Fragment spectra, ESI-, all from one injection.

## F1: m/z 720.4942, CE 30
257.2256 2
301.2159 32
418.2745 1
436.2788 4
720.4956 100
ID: A weak lead: PE O-36:6, C41H72NO7P, [M-H]-. It comes off at 1.7 min.
Annotated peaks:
  257.2256 C19H29-
  301.2159 C20H29O2-
  720.4956 precursor

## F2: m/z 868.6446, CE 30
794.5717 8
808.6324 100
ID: Best ion formula, uncertain: C49H90NO11-. Another ion of the same compound would help confirm this. It comes off at 1.8 min.
Annotated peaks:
  808.6324 C47H86NO9-

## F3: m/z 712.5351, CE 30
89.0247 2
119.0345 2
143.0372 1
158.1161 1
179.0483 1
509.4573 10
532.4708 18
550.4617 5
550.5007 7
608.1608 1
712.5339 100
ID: Probably HexCer 34:2;O3, C40H75NO9, as [M-H]-. A better scan would help confirm this. It comes off at 1.8 min.
Annotated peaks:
  89.0247 C3H5O3-
  119.0345 C4H7O4-
  509.4573 C32H61O4-
  532.4708 C34H62NO3-
  550.4617 C37H60NO2-
  550.5007 C38H64NO-
  712.5339 precursor

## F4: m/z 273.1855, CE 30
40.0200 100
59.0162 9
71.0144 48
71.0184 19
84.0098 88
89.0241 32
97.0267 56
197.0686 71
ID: Best ion formula, uncertain: C18H25O2-. Another ion of the same compound would help confirm this. Much of the strong signal is not assigned to this ion. It comes off at 1.8 min.

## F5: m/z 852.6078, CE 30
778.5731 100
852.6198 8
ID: Best ion formula, uncertain: C48H85NO9P-. What was isolated is the M+2 isotope of that ion. It comes off at 1.8 min.

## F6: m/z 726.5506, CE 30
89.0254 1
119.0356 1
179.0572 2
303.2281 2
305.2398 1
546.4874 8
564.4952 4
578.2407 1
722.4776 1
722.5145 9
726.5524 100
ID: Ion formula C41H76NO9-; adduct and structure open. It comes off at 1.8 min.

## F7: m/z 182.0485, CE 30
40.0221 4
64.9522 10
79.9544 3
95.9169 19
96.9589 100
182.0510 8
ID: Ion C5H12NO4S-, likely [M-H]- of C5H13NO4S; structure open. A better scan would help confirm this. It comes off at 1.8 min.
Annotated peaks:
  96.9589 HO4S-
  182.0510 precursor

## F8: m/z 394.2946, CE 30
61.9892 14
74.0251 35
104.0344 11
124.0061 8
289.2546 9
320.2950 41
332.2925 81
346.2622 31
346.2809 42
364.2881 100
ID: Ion formula C23H40NO4-; adduct and structure open. It comes off at 1.8 min.

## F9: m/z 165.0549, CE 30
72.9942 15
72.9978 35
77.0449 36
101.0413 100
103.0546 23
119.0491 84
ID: Ion formula C9H9O3-; adduct and structure open. A better scan would help confirm this. Much of the strong signal is not assigned to this ion. It comes off at 1.8 min.

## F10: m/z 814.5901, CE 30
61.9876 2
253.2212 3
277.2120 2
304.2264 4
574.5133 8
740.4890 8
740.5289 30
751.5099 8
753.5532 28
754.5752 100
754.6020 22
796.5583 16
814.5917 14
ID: A weak lead: PE O-38:3, C43H82NO7P, [M+CH3COO]-. A better scan would help confirm this. It comes off at 1.8 min.
Annotated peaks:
  754.5752 C43H81NO7P-
  796.5583 C45H81O9P-•
  814.5917 precursor

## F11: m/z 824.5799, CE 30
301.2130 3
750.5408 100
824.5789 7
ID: Ion formula C46H83NO9P-; adduct and structure open. Class: Glycerophospholipids. A better scan would help confirm this. It comes off at 1.8 min.
Annotated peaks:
  750.5408 C43H77NO7P-
  824.5789 precursor

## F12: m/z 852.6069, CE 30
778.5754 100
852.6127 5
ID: Best ion formula, uncertain: C48H87NO9P-. It comes off at 1.8 min.
Annotated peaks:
  778.5754 C45H81NO7P-
  852.6127 precursor

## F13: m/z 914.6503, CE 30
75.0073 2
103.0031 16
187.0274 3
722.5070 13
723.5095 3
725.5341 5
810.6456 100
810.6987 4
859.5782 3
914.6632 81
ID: Best ion formula, uncertain: C50H93NO11P-. Another ion of the same compound would help confirm this. It comes off at 1.8 min.

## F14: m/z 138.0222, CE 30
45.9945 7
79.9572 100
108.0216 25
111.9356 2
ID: [M-H]- of C3H9NO3S; best candidate, uncertain: Homotaurine, NCCCS(=O)(=O)O. It comes off at 1.8 min.
Chance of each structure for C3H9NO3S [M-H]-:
  Homotaurine, NCCCS(=O)(=O)O (52%)
  N-Methyltaurine, CNCCS(=O)(=O)O (9%)
  something else (39%)

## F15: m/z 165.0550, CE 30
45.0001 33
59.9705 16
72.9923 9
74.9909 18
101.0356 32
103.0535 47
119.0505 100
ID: Ion formula C9H9O3-; adduct and structure open. A better scan would help confirm this. Much of the strong signal is not assigned to this ion. It comes off at 1.8 min.

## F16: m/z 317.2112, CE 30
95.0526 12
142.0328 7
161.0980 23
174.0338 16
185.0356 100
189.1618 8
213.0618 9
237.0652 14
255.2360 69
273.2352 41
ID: Best ion formula, uncertain: C20H29O3-. Much of the strong signal is not assigned to this ion. It comes off at 1.8 min.

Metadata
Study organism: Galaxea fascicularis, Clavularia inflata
MS platform: ABI Sciex 6600 TripleTOF
Study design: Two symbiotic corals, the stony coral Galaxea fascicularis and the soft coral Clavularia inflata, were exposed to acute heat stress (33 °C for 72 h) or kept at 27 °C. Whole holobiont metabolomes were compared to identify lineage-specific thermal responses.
Material: whole coral holobiont
Treatment: control (27 °C)
Time: 72 h
Method: HILIC, negative mode
Dataset: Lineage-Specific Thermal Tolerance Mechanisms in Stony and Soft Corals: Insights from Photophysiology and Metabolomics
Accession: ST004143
